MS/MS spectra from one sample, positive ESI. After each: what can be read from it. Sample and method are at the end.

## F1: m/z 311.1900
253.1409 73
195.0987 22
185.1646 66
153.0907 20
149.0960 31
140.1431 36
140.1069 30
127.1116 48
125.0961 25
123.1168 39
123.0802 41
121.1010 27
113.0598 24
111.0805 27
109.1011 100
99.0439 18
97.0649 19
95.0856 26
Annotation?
Small ions: 140.1431 C9H18N+, 123.1168 C9H15+, 121.1010 C9H13+, 109.1011 C8H13+, 95.0856 C7H11+. RT 343 s.

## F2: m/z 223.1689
223.1680 100 C14H23O2+ (precursor)
205.1418 66
205.1222 41
205.0858 23
187.1478 24 C14H19+
177.1272 39 C12H17O+
165.1272 86 C11H17O+
163.1479 24 C12H19+
163.1116 31 C11H15O+
159.1167 23 C12H15+
149.0958 44 C10H13O+
147.1167 36 C11H15+
123.1168 23 C9H15+
123.0804 39 C8H11O+
121.1011 37 C9H13+
113.0597 28 C6H9O2+
109.1011 24 C8H13+
107.0855 29 C8H11+
Annotation?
Likely formula C14H22O2 ([M+H]+, ion C14H23O2+). RT 357 s.

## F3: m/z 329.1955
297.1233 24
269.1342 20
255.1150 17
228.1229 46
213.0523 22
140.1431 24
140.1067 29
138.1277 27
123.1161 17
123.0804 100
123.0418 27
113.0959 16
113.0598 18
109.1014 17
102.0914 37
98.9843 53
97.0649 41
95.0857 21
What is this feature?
Tentative composition C17H29O6+. Another ion of the same compound would help confirm this. RT 353 s.

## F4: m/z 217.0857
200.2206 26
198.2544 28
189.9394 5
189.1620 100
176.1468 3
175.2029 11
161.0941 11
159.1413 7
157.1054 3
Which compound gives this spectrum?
Composition C13H13O3+; not identified further. A better scan would help confirm this. Some main peaks are unassigned, so the spectrum may be mixed. RT 347 s.

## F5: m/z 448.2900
448.2918 45 C22H42NO8+ (precursor)
179.1061 25 C11H15O2+
157.1696 92
157.1334 100
156.1382 41 C9H18NO+
141.0904 17 C8H13O2+
139.1101 15
137.0958 17 C9H13O+
125.0952 15 C8H13O+
123.0802 56 C8H11O+
121.1009 23 C9H13+
115.0753 27 C6H11O2+
113.0596 38 C6H9O2+
111.0804 42 C7H11O+
101.0596 18 C5H9O2+
100.1121 81 C6H14N+
99.0441 31 C5H7O2+
97.0648 50 C6H9O+
What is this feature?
Tentative composition C22H42NO8+. A better scan would help confirm this. RT 355 s.

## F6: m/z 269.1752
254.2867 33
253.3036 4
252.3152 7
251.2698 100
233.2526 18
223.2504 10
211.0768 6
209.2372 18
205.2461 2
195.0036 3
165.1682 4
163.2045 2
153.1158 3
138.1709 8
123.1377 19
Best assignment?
Composition C15H25O4+; not identified further. A better scan would help confirm this. Some main peaks are unassigned, so the spectrum may be mixed. RT 357 s.

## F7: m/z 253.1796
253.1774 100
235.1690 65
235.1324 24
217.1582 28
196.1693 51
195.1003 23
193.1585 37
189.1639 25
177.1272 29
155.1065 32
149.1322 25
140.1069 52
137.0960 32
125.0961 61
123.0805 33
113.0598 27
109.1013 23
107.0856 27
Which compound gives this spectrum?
Precursor loses H2O to 235.1690, 2 H2O to 217.1582, C2H4O2 to 193.1585, CH2O2 + H2O to 189.1639. Small ions: 149.1322 C11H17+, 109.1013 C8H13+, 107.0856 C8H11+. RT 357 s.

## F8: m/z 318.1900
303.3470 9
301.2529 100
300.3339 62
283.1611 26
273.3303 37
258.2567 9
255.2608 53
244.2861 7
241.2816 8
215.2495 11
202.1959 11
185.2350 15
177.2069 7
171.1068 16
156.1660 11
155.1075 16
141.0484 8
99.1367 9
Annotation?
Composition C15H28NO6+; not identified further. A better scan would help confirm this. RT 346 s.

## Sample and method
Species: Homo sapiens
Instrument: LTQ Orbitrap Velos
Study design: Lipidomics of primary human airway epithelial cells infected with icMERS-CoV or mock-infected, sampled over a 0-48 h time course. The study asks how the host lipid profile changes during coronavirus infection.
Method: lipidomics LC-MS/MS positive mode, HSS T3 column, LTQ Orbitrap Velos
Material: primary human airway epithelial cells
Treatment: icMERS-CoV infection
Time: 24 h
Data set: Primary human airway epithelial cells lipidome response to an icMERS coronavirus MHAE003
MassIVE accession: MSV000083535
